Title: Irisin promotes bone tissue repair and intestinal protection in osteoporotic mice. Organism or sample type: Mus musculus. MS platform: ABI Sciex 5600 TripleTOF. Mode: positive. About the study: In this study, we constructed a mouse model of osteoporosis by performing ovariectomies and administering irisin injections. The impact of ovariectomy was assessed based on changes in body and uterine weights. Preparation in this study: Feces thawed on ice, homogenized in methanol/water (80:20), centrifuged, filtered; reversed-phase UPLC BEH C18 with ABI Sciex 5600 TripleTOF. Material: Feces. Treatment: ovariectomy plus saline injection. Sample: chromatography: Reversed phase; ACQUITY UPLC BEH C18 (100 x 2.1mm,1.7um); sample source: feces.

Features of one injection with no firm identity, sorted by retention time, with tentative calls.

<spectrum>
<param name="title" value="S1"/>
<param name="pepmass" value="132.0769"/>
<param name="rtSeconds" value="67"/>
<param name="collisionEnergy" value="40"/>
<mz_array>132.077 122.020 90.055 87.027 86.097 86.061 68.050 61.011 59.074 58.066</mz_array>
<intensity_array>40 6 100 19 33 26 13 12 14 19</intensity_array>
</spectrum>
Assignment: [M+H]+ of C4H9N3O2, probably Creatine, CN(CC(=O)O)C(=N)N. Likely class: Carboxylic acids and derivatives. (p = 0.82) The spectrum may be mixed.
Candidates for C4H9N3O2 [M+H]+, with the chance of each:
0.82 Creatine, CN(CC(=O)O)C(=N)N
0.18 not listed
Fragment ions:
132.077: precursor
90.055: C3H8NO2+ (CH2N2 lost)
58.066: C3H8N+ (CH2N2O2 lost)

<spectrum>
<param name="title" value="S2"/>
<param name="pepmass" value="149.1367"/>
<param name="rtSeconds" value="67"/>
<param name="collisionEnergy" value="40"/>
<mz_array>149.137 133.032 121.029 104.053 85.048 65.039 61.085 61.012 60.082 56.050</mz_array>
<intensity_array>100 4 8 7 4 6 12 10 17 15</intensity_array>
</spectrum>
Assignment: The ion is C7H18NO2+. What was isolated is the M+1 isotope of that ion.

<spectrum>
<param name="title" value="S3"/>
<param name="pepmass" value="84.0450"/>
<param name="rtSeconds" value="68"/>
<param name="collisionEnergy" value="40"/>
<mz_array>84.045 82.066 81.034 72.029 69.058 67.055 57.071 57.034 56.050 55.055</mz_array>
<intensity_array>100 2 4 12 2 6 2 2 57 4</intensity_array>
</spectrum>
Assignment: Losses from the precursor: CO to 56.050. By mass alone: 56.050 C3H6N+. Tentative formulas, best first: C4H6NO+ (39% of fragment height).
